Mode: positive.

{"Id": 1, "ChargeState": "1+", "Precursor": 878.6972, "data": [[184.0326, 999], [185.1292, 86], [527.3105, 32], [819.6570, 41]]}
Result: Ion formula probably C52H97NO7P+. This scan alone may not settle the call. Retention time: 23.8 min.

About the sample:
Instrument: LTQ Velos ETD
Study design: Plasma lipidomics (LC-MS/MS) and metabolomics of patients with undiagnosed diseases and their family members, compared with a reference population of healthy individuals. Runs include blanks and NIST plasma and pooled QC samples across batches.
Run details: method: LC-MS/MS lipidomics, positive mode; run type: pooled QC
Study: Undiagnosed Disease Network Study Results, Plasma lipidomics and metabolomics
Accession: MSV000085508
